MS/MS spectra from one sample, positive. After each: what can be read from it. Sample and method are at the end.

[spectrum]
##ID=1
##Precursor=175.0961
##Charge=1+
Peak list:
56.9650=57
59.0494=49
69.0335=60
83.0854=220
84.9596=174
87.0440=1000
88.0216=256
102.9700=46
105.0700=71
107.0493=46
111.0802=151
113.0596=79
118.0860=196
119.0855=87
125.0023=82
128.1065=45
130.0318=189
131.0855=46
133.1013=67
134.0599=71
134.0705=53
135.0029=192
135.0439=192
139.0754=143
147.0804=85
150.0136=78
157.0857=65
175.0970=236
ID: Losses from the precursor: 2 H2O to 139.0754, CH2O2 + H2O to 111.0802. Likely formula C8H14O4 ([M+H]+, ion C8H15O4+). Confidence 0.73. Elutes at 4.7 min.

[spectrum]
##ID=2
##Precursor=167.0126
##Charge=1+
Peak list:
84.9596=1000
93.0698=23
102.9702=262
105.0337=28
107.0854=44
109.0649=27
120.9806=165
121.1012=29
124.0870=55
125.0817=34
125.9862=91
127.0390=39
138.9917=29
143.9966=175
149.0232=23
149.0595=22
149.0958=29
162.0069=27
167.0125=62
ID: Likely inorganic or metal-containing ion. Confidence 0.80. Elutes at 4.8 min.

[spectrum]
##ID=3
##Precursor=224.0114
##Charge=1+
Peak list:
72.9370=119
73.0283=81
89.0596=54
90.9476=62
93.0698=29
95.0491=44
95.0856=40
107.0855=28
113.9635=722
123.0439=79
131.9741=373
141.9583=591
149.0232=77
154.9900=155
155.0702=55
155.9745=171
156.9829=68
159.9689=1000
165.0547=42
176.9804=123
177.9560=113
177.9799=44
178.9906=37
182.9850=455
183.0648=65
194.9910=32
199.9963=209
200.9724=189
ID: Likely iron adduct ion: FeC7H10N3O2+. Confidence 0.86. Elutes at 4.8 min.

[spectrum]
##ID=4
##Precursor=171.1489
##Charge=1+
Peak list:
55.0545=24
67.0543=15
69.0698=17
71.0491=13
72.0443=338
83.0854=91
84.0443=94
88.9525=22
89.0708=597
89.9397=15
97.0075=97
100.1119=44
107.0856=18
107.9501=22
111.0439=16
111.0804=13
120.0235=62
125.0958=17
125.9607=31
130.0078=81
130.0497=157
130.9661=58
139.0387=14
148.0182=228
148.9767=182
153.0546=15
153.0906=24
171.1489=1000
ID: Tentatively 3-Cyclohexyl-1,1-dimethylurea, CN(C)C(=O)NC1CCCCC1 or a related isomer (C9H18N2O, [M+H]+). Confidence 0.56. Elutes at 4.8 min.
Ranked candidates for C9H18N2O [M+H]+: 3-Cyclohexyl-1,1-dimethylurea, CN(C)C(=O)NC1CCCCC1 (0.47) | none of these (0.53)

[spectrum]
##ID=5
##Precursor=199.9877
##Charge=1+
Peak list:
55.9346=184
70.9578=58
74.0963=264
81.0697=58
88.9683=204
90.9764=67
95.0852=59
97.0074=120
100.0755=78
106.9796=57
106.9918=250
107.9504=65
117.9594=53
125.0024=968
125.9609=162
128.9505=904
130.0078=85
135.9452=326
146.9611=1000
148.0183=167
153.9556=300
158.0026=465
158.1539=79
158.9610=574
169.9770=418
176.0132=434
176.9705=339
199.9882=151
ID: Likely iron adduct ion: FeC5H8N2O3+. Confidence 0.95. Elutes at 4.7 min.

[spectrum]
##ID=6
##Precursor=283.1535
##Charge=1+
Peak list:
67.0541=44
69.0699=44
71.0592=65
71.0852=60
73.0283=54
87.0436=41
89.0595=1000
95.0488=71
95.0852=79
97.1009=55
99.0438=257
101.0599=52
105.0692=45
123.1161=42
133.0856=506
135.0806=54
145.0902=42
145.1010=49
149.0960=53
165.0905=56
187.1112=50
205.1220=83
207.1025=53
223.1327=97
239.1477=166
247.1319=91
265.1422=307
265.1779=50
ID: Losses from the precursor: H2O to 265.1422. Likely formula C15H22O5 ([M+H]+, ion C15H23O5+). This scan alone may not settle the call. Confidence 0.82. Elutes at 4.7 min.

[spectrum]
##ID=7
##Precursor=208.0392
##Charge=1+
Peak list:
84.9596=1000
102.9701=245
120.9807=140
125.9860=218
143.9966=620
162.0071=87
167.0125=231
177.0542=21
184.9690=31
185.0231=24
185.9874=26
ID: Likely calcium adduct ion: CaC7H10N3O2+. Confidence 0.63. Elutes at 4.8 min.

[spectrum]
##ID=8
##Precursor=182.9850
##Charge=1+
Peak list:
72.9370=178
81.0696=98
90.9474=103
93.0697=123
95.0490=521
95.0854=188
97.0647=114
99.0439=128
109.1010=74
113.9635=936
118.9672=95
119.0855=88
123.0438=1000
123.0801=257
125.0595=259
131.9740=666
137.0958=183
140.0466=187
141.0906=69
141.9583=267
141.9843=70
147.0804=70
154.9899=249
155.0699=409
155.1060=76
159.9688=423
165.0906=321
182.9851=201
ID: Likely iron adduct ion: FeC5H7N2O2+. This scan alone may not settle the call. Confidence 0.86. Elutes at 4.7 min.

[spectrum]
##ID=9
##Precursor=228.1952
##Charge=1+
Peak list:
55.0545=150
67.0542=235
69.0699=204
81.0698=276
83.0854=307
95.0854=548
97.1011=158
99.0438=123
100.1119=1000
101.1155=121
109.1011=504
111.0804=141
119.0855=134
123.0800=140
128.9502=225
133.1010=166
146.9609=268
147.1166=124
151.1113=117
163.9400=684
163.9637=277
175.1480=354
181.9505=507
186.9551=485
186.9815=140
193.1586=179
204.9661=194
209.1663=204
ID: Losses from the precursor: H2O + NH3 to 193.1586. Likely formula C13H25NO2 ([M+H]+, ion C13H26NO2+). Confidence 0.78. Elutes at 4.7 min.

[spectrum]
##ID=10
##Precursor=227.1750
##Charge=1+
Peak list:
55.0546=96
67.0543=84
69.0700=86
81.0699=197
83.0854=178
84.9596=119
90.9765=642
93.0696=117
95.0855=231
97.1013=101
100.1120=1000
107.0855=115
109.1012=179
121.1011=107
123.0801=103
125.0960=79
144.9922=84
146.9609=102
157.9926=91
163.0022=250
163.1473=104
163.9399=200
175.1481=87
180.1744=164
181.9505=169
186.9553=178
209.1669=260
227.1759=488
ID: Tentative composition C12H23N2O2+. Confidence 0.81. Elutes at 4.6 min.

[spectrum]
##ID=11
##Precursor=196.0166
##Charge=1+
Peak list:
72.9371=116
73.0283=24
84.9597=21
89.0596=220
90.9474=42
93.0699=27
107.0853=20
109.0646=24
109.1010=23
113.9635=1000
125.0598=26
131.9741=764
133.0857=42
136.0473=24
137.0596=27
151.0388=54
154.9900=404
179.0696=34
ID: Likely iron adduct ion: FeC6H10N3O+. Confidence 0.73. Elutes at 4.7 min.

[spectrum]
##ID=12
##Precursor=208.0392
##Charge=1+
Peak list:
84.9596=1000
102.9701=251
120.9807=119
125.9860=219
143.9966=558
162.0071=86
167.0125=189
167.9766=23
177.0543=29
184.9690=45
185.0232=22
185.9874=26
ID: Likely calcium adduct ion: CaC7H10N3O2+. Confidence 0.63. Elutes at 4.7 min.

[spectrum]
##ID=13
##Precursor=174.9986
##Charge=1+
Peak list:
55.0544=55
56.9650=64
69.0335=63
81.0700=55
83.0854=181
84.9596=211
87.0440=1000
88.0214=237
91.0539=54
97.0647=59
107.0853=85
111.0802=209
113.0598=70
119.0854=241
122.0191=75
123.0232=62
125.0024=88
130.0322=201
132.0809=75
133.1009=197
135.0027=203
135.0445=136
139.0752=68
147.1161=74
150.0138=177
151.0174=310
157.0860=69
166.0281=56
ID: No confident match or formula. Elutes at 4.8 min.

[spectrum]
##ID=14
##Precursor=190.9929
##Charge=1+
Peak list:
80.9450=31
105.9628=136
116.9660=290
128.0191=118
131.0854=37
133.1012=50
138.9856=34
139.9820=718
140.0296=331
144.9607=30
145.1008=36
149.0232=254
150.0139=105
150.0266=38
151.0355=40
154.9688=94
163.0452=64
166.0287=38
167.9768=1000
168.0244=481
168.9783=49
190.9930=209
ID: Likely inorganic or metal-containing ion. Confidence 0.80. Elutes at 4.8 min.

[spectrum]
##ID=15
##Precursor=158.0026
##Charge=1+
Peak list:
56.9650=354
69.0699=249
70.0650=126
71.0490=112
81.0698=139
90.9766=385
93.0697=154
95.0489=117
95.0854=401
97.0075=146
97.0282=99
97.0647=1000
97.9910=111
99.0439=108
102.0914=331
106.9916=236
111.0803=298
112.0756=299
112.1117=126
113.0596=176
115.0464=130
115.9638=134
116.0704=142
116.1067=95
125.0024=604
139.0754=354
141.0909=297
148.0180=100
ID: Likely iron adduct ion: FeC5H10O2+. This scan alone may not settle the call. Confidence 0.95. Elutes at 4.7 min.

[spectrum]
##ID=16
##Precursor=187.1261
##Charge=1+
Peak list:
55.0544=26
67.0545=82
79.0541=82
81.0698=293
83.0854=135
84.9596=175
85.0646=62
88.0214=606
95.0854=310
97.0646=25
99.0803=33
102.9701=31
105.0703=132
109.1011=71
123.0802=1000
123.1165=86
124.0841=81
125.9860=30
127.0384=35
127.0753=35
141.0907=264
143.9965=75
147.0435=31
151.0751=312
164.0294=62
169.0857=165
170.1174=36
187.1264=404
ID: Tentative composition C9H19N2S+. Elutes at 4.8 min.

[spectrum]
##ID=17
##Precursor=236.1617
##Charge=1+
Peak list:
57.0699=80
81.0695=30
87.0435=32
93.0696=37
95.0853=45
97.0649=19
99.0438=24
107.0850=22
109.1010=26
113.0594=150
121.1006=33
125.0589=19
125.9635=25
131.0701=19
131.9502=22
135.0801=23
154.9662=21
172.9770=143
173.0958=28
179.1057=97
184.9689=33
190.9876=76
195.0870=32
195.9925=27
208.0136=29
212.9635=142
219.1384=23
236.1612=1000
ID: Composition C12H23NNaO2+; not identified further. This ion alone may not settle the call. Elutes at 4.7 min.

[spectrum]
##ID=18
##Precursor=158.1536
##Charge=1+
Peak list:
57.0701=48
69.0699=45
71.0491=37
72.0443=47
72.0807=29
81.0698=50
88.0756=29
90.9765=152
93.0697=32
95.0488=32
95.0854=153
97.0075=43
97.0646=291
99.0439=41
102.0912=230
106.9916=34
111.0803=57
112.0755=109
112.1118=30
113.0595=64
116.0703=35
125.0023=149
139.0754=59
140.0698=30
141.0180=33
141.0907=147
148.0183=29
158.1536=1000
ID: Losses from the precursor: C2H6O to 112.1118, C4H8 to 102.0912. Likely formula C9H19NO ([M+H]+, ion C9H20NO+). Elutes at 4.8 min.

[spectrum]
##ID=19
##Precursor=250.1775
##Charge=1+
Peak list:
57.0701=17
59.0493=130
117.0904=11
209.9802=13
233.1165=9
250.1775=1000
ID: Tentatively 13-aminotridec-8-enoic acid, NCCCCC=CCCCCCCC(=O)O or a related isomer (C13H25NO2, [M+Na]+). Class: Fatty Acyls. This ion alone may not settle the call. Confidence 0.60. Elutes at 4.8 min.

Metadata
MS platform: Q Exactive
Run type: blank
Method: C18 positive ESI Q Exactive Plus
Study: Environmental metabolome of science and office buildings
